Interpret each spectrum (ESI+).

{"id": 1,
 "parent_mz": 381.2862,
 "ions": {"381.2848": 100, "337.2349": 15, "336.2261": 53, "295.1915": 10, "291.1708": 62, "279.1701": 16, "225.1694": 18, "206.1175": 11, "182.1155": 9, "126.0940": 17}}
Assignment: Likely formula C20H36N4O3 ([M+H]+, ion C20H37N4O3+). This scan alone may not settle the call. (p = 0.78). Eluted at 12.1 min.
Annotated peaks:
  381.2848 = precursor
  336.2261 = C18H30N3O3+ (C2H7N lost)
  279.1701 = C15H23N2O3+
  225.1694 = C11H21N4O+
  206.1175 = C12H16NO2+

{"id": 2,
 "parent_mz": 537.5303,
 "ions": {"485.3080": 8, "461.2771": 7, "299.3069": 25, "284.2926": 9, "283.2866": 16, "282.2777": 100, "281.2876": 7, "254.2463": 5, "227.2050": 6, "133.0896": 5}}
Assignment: [M+H]+ of C34H68N2O2; a weak lead is N-[2-(hexadecanoylamino)ethyl]hexadecanamide, CCCCCCCCCCCCCCCC(=O)NCCNC(=O)CCCCCCCCCCCCCCC or something close to it. Likely class: Fatty Acyls. This scan alone may not settle the call. (p = 0.59). Eluted at 12.4 min.
Annotated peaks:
  299.3069 = C18H39N2O+
  284.2926 = C18H38NO+
  282.2777 = C18H36NO+
  254.2463 = C16H32NO+
Ranked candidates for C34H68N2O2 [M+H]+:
  59% N-[2-(hexadecanoylamino)ethyl]hexadecanamide, CCCCCCCCCCCCCCCC(=O)NCCNC(=O)CCCCCCCCCCCCCCC
  41% none of these

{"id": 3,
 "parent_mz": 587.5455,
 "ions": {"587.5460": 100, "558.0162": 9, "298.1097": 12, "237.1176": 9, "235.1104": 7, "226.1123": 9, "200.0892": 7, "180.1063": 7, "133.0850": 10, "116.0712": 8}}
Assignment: Composition C36H72N2NaO2+; not identified further. This ion alone may not settle the call. Eluted at 12.5 min.

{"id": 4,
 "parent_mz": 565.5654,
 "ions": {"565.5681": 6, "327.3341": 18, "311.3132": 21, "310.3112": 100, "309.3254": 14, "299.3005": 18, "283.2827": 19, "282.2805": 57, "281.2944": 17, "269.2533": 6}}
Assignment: [M+H]+ of C36H72N2O2; a weak lead is N-[2-(hexadecanoylamino)ethyl]octadecanamide, CCCCCCCCCCCCCCCCCC(=O)NCCNC(=O)CCCCCCCCCCCCCCC or something close to it. Likely class: Fatty Acyls. (p = 0.52). Eluted at 12.5 min.
Annotated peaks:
  565.5681 = precursor
  327.3341 = C20H43N2O+
  310.3112 = C20H40NO+
  309.3254 = C20H41N2+
  282.2805 = C18H36NO+
  281.2944 = C18H37N2+
Ranked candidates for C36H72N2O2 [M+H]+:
  48% N-[2-(hexadecanoylamino)ethyl]octadecanamide, CCCCCCCCCCCCCCCCCC(=O)NCCNC(=O)CCCCCCCCCCCCCCC
  52% none of these

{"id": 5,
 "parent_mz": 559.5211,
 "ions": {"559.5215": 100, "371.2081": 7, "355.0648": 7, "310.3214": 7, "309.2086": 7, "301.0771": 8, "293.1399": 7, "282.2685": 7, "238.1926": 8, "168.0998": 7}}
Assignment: Tentative composition C34H68N2NaO2+. This ion alone may not settle the call. Eluted at 12.6 min.

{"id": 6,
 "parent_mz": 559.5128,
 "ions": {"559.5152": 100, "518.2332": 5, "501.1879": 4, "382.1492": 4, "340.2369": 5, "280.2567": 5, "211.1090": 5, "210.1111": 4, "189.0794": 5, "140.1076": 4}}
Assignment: Composition C34H68N2NaO2+; not identified further. This ion alone may not settle the call. Eluted at 12.6 min.

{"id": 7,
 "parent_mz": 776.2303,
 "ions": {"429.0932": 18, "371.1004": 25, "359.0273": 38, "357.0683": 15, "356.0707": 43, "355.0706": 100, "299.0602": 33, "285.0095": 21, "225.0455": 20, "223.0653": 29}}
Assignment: Reads as siloxane background ion. (p = 0.95). Eluted at 12.6 min.

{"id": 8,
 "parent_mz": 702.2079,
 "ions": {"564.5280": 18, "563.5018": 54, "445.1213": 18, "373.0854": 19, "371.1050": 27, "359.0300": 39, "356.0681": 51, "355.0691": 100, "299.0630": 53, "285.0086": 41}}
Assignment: Reads as siloxane background ion. This scan alone may not settle the call. (p = 0.80). Eluted at 12.7 min.

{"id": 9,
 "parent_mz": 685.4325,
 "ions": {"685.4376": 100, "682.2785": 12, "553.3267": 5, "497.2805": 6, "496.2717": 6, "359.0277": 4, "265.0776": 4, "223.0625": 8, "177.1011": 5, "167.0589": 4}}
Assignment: Tentative composition C42H63NaO4P+. This ion alone may not settle the call. Eluted at 12.7 min.

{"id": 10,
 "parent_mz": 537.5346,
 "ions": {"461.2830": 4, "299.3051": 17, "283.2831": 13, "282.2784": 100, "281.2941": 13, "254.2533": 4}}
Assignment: [M+H]+ of C34H68N2O2; a weak lead is N-[2-(hexadecanoylamino)ethyl]hexadecanamide, CCCCCCCCCCCCCCCC(=O)NCCNC(=O)CCCCCCCCCCCCCCC or something close to it. (p = 0.66). Eluted at 12.7 min.
Annotated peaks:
  299.3051 = C18H39N2O+
  282.2784 = C18H36NO+
  281.2941 = C18H37N2+
Ranked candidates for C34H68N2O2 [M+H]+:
  66% N-[2-(hexadecanoylamino)ethyl]hexadecanamide, CCCCCCCCCCCCCCCC(=O)NCCNC(=O)CCCCCCCCCCCCCCC
  34% none of these

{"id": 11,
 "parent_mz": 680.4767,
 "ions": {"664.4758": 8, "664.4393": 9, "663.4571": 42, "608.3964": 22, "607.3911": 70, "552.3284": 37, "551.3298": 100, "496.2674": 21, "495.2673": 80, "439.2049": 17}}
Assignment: Tentative composition C42H67NO4P+. Likely class: Organic phosphoric acids and derivatives. (p = 0.75). Eluted at 12.8 min.
Annotated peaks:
  663.4571 = C42H64O4P+ (NH3 lost)
  607.3911 = C38H56O4P+ (C4H11N lost)
  552.3284 = C33H47NO4P+
  551.3298 = C34H48O4P+
  495.2673 = C30H40O4P+
  439.2049 = C26H32O4P+

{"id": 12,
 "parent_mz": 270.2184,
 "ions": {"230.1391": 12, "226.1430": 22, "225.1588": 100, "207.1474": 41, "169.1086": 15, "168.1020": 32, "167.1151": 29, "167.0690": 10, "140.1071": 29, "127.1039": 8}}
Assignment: Tentative composition C14H28N3O2+. (p = 0.86). Eluted at 13.0 min.
Annotated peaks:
  225.1588 = C12H21N2O2+ (C2H7N lost)
  207.1474 = C12H19N2O+ (C2H9NO lost)
  168.1020 = C9H14NO2+
  140.1071 = C8H14NO+

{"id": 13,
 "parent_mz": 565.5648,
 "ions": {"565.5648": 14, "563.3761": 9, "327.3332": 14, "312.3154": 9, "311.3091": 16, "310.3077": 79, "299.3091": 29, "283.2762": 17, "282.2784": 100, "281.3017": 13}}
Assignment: [M+H]+ of C36H72N2O2; a weak lead is N-[2-(hexadecanoylamino)ethyl]octadecanamide, CCCCCCCCCCCCCCCCCC(=O)NCCNC(=O)CCCCCCCCCCCCCCC or something close to it. This scan alone may not settle the call. (p = 0.69). Eluted at 13.0 min.
Annotated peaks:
  565.5648 = precursor
  327.3332 = C20H43N2O+
  310.3077 = C20H40NO+
  299.3091 = C18H39N2O+
  283.2762 = C17H35N2O+
  282.2784 = C18H36NO+
Ranked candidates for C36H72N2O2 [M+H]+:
  69% N-[2-(hexadecanoylamino)ethyl]octadecanamide, CCCCCCCCCCCCCCCCCC(=O)NCCNC(=O)CCCCCCCCCCCCCCC
  31% none of these

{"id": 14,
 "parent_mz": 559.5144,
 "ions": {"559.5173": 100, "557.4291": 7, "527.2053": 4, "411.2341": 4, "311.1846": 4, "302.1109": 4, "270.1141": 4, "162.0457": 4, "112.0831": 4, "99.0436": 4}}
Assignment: Tentative composition C34H68N2NaO2+. This ion alone may not settle the call. Eluted at 13.1 min.

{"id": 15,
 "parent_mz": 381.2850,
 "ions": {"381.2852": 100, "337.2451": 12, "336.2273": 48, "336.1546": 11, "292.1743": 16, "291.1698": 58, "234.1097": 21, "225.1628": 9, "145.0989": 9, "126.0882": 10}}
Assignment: Tentative composition C20H37N4O3+. This scan alone may not settle the call. Eluted at 13.2 min.

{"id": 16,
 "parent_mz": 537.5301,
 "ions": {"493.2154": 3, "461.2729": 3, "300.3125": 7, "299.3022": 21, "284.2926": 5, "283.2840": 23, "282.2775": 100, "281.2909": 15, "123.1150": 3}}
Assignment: [M+H]+ of C34H68N2O2; a weak lead is N-[2-(hexadecanoylamino)ethyl]hexadecanamide, CCCCCCCCCCCCCCCC(=O)NCCNC(=O)CCCCCCCCCCCCCCC or something close to it. (p = 0.52). Eluted at 13.2 min.
Annotated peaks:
  299.3022 = C18H39N2O+
  284.2926 = C18H38NO+
  282.2775 = C18H36NO+
Ranked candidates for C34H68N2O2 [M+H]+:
  50% N-[2-(hexadecanoylamino)ethyl]hexadecanamide, CCCCCCCCCCCCCCCC(=O)NCCNC(=O)CCCCCCCCCCCCCCC
  50% none of these

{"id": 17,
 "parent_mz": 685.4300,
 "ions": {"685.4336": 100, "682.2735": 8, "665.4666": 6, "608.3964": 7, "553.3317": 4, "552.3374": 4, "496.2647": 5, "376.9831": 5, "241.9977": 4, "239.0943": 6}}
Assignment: Tentative composition C42H63NaO4P+. This ion alone may not settle the call. Eluted at 13.3 min.

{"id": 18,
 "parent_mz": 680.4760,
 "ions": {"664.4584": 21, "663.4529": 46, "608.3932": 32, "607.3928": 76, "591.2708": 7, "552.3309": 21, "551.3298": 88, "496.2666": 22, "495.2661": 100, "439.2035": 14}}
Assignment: Tentative composition C42H67NO4P+. (p = 0.86). Eluted at 13.3 min.
Annotated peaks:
  663.4529 = C42H64O4P+ (NH3 lost)
  607.3928 = C38H56O4P+ (C4H11N lost)
  551.3298 = C34H48O4P+
  495.2661 = C30H40O4P+
  439.2035 = C26H32O4P+

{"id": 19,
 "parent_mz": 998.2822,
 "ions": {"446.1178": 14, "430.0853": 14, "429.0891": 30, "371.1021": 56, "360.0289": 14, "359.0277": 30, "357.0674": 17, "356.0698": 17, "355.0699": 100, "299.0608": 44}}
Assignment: Reads as siloxane background ion. (p = 0.95). Eluted at 13.4 min.

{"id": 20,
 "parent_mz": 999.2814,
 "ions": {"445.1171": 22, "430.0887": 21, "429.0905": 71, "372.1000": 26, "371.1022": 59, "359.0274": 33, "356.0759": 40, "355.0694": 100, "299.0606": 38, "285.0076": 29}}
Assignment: Reads as siloxane background ion. (p = 0.95). Eluted at 13.4 min.

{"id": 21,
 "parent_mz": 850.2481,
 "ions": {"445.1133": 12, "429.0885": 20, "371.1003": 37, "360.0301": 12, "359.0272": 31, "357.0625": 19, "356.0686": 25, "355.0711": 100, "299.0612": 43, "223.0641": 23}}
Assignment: Reads as siloxane background ion. (p = 0.95). Eluted at 13.4 min.

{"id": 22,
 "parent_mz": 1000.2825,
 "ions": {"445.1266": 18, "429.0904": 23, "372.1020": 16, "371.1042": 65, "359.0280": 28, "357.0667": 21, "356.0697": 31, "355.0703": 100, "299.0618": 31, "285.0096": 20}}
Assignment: Reads as siloxane background ion. (p = 0.95). Eluted at 13.4 min.

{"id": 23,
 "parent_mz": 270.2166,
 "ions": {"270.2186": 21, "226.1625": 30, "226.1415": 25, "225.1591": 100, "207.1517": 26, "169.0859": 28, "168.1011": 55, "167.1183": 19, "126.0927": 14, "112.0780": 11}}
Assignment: Tentative composition C14H28N3O2+. (p = 0.86). Eluted at 13.5 min.
Annotated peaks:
  270.2186 = precursor
  225.1591 = C12H21N2O2+ (C2H7N lost)
  168.1011 = C9H14NO2+
  167.1183 = C9H15N2O+
  126.0927 = C7H12NO+

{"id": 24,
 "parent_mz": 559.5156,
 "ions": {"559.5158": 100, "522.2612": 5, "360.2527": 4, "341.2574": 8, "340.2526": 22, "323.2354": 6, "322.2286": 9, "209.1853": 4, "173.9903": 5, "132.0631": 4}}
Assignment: Composition C34H68N2NaO2+; not identified further. This ion alone may not settle the call. Eluted at 13.6 min.

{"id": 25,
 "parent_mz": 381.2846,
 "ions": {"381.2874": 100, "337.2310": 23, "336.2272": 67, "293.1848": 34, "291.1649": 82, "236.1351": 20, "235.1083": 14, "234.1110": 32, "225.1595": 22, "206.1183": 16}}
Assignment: Tentative composition C20H37N4O3+. This scan alone may not settle the call. Eluted at 13.7 min.

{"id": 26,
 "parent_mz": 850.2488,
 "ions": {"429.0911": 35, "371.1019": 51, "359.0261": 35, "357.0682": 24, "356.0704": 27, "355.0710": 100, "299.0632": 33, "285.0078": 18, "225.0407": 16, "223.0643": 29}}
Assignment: Reads as siloxane background ion. (p = 0.95). Eluted at 14.0 min.

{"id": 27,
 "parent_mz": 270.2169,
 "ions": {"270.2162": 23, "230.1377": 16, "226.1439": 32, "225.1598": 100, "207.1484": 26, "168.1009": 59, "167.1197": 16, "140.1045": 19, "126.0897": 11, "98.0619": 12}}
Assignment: Tentative composition C14H28N3O2+. (p = 0.86). Eluted at 14.0 min.
Annotated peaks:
  270.2162 = precursor
  225.1598 = C12H21N2O2+ (C2H7N lost)
  207.1484 = C12H19N2O+ (C2H9NO lost)
  168.1009 = C9H14NO2+
  167.1197 = C9H15N2O+
  126.0897 = C7H12NO+
  98.0619 = C5H8NO+

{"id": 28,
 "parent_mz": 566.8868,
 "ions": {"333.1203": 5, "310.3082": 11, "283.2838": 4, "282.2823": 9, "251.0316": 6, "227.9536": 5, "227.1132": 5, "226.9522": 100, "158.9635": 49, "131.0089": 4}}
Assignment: Probably not a sample metabolite as such: salt cluster ion, C8O8F12Na5+. This scan alone may not settle the call. (p = 0.79). Eluted at 14.1 min.

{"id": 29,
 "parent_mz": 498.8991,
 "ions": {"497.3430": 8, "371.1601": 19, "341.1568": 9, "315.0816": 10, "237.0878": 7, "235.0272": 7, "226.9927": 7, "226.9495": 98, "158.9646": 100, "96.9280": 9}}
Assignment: Reads as inorganic or metal-containing ion. This scan alone may not settle the call. (p = 0.68). Eluted at 14.1 min.

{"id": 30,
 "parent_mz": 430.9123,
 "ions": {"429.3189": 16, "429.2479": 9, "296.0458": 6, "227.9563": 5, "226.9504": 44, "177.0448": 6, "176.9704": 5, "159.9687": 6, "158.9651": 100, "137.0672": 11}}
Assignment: Reads as inorganic or metal-containing ion. This scan alone may not settle the call. (p = 0.73). Eluted at 14.2 min.

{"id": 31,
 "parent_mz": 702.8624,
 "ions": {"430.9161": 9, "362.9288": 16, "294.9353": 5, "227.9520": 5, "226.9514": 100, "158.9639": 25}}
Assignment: Probably not a sample metabolite as such: salt cluster ion, C7H14O21P2Na9+. This scan alone may not settle the call. (p = 0.67). Eluted at 14.2 min.

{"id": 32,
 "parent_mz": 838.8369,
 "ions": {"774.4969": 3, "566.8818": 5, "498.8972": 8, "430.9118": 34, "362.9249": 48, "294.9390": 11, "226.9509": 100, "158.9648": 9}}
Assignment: Probably not a sample metabolite as such: salt cluster ion, C9H8O17F12P2Na7+. (p = 0.76). Eluted at 14.2 min.

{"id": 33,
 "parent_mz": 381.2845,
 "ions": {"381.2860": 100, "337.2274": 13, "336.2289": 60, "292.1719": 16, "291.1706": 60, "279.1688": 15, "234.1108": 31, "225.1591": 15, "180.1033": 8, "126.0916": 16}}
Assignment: Likely formula C20H36N4O3 ([M+H]+, ion C20H37N4O3+). (p = 0.84). Eluted at 14.3 min.
Annotated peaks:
  381.2860 = precursor
  337.2274 = C17H29N4O3+ (C3H8 lost)
  336.2289 = C18H30N3O3+ (C2H7N lost)
  279.1688 = C15H23N2O3+
  225.1591 = C12H21N2O2+
  180.1033 = C10H14NO2+
  126.0916 = C7H12NO+

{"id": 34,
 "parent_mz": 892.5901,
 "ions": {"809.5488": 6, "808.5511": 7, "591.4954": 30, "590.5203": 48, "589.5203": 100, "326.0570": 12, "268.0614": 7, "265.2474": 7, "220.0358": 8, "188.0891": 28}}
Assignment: Tentatively the lipid PI 37:3 (C46H83O13P, [M+NH4]+). (p = 0.58). Eluted at 14.4 min.
Annotated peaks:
  589.5203 = C38H69O4+
  268.0614 = C15H10NO4+
  220.0358 = C7H11NO5P+

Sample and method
Study organism: Colostethus panamansis
Instrument: maXis
Setting: dorsal skin
Medium: R2A broth
Extract: ethyl acetate
Data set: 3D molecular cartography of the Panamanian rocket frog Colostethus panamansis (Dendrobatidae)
Keywords: Colostethus panamansis, 3D molecular cartography, skin-associated bacteria
